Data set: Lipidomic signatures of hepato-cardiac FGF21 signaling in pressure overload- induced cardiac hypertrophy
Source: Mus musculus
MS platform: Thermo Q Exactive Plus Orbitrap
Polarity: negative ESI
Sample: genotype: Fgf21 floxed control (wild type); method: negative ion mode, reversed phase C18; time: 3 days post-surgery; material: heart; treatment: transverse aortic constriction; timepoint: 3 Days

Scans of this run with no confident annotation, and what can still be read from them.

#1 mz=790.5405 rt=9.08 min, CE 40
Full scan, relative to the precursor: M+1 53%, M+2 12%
peak_list = {59.0123: 9, 78.9575: 32, 140.0104: (14, "C6H4O4-•"), 238.2838: 5, 259.7747: 5, 283.2383: 11, 283.2675: 66, 301.8630: 6, 327.2335: (100, "C22H31O2-"), 329.2494: 17, 436.2384: 6, 480.3083: (18, "C23H47NO7P-"), 498.7830: 6, 790.5440: (41, "C45H77NO8P- precursor")}
ID: C45H77NO8P-; most likely C45H78NO8P as [M-H]-. No structure assigned. This scan alone may not settle the call. Confidence 0.90.

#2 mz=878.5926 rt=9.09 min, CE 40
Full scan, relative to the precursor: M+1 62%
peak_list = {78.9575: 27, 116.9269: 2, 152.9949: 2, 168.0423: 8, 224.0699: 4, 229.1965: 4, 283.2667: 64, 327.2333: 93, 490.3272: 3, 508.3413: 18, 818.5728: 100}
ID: Composition C49H85NO10P-; not identified further.

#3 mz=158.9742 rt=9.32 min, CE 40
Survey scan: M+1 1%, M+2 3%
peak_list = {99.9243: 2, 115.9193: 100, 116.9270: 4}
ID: Reads as inorganic or metal-containing ion. Confidence 0.80.

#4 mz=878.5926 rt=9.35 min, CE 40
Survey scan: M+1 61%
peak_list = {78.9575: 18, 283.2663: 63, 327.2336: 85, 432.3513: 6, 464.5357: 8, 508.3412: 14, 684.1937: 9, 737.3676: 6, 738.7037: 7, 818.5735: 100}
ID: Composition C49H85NO10P-; not identified further.

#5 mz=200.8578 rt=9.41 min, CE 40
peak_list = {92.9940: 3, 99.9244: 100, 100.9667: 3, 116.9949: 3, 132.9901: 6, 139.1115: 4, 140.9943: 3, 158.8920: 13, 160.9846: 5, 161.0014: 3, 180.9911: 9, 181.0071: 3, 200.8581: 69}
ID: Reads as inorganic or metal-containing ion. Confidence 0.80.

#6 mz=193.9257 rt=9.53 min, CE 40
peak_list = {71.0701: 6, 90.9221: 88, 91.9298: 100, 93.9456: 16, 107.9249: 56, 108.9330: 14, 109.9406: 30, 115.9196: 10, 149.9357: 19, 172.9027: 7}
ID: Reads as inorganic or metal-containing ion. Confidence 0.80.

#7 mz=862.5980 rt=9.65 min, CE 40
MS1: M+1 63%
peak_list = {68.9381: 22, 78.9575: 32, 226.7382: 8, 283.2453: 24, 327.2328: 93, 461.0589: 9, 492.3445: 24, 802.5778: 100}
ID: Composition C49H85NO9P-; not identified further.

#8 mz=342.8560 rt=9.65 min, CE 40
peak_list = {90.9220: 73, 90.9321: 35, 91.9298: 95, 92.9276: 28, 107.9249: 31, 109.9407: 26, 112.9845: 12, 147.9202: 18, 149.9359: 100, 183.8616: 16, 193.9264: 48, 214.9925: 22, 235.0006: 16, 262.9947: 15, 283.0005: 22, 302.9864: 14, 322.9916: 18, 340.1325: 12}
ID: Reads as inorganic or metal-containing ion. Confidence 0.80.

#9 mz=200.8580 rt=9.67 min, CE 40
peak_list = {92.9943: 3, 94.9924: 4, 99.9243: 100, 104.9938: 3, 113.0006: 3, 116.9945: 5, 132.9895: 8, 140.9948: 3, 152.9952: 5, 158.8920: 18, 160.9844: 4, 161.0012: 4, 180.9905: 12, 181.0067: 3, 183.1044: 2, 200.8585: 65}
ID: Reads as inorganic or metal-containing ion. Confidence 0.80.

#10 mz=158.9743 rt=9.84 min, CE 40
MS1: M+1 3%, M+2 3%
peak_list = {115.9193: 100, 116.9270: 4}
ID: Reads as inorganic or metal-containing ion. Confidence 0.80.

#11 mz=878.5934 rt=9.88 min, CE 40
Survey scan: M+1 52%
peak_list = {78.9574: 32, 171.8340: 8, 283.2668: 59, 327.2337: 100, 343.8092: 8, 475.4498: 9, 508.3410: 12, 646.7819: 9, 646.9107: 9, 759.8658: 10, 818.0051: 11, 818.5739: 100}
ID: Best ion formula, uncertain: C49H85NO10P-. This scan alone may not settle the call.

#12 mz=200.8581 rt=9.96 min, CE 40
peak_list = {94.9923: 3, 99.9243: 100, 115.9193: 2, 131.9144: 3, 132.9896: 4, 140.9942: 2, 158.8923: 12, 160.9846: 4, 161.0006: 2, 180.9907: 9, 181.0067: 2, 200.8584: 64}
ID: Reads as inorganic or metal-containing ion. Confidence 0.80.

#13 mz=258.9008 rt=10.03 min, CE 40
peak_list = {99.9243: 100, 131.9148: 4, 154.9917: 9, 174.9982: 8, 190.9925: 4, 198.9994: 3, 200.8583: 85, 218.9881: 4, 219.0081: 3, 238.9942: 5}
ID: Reads as inorganic or metal-containing ion. Confidence 0.80.

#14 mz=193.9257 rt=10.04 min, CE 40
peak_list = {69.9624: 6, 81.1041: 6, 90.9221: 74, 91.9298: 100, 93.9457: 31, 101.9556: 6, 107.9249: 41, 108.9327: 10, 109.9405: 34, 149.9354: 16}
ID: Reads as inorganic or metal-containing ion. Confidence 0.80.

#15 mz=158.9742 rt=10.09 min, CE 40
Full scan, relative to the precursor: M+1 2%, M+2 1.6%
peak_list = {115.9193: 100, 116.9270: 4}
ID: Reads as inorganic or metal-containing ion. Confidence 0.80.

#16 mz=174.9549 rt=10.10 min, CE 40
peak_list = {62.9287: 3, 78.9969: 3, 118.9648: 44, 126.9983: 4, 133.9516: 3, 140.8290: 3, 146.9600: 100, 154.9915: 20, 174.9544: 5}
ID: Reads as inorganic or metal-containing ion. Confidence 0.80.

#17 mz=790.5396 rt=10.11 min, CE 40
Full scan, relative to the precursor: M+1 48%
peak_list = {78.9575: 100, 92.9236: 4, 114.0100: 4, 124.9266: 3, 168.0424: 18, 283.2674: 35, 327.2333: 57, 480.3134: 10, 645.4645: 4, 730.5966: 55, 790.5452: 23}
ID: Composition C45H77NO8P-; not identified further. Much of the strong signal is not assigned to this ion.

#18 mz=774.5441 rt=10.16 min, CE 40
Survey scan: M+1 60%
peak_list = {78.9573: 33, 134.8835: 7, 283.2429: (28, "C21H31-"), 296.8906: 9, 327.2336: (100, "C22H31O2-"), 358.2008: 8, 464.3162: (29, "C30H42NO3-"), 774.5505: (47, "C45H77NO7P- precursor")}
ID: Tentatively the lipid PE O-40:7 (C45H78NO7P, [M-H]-). Confidence 0.57.

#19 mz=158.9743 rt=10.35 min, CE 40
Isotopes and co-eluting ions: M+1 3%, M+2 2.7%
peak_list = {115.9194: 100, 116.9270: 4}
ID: Reads as inorganic or metal-containing ion. Confidence 0.80.

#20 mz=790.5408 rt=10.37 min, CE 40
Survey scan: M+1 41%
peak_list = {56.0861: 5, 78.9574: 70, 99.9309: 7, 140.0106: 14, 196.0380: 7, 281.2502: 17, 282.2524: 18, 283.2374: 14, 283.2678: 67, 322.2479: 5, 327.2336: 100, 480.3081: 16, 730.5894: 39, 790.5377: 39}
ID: C45H77NO8P-; most likely C45H78NO8P as [M-H]-. No structure assigned. Much of the strong signal is not assigned to this ion.

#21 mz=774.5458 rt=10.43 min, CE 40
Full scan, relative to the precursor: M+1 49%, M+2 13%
peak_list = {59.0122: 5, 78.9575: 35, 140.0108: (8, "C2H7NO4P-"), 163.0156: 3, 196.0377: (6, "C5H11NO5P-"), 229.1965: 3, 267.2700: (6, "C18H35O-"), 283.2427: (29, "C21H31-"), 327.2336: (100, "C22H31O2-"), 446.3034: (6, "C23H45NO5P-"), 464.3149: (18, "C23H47NO6P-"), 774.5460: (30, "C45H77NO7P- precursor")}
ID: Tentatively the lipid PE O-40:7 (C45H78NO7P, [M-H]-). Confidence 0.58.

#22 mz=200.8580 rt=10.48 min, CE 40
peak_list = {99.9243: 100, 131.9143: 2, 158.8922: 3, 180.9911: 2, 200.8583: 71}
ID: Reads as inorganic or metal-containing ion. Confidence 0.80.

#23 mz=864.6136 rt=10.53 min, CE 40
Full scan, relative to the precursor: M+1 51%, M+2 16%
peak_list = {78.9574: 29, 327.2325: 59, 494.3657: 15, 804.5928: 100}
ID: Composition C49H87NO9P-; not identified further.

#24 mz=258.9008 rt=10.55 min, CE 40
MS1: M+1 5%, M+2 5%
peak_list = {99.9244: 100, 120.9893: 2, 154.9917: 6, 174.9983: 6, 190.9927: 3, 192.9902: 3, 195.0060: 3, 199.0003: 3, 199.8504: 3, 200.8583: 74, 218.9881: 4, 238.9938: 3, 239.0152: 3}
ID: Reads as inorganic or metal-containing ion. Confidence 0.80.

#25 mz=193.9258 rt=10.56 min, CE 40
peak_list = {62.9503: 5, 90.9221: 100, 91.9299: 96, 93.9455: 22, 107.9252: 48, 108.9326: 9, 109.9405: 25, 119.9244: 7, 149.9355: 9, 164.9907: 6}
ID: Reads as inorganic or metal-containing ion. Confidence 0.80.
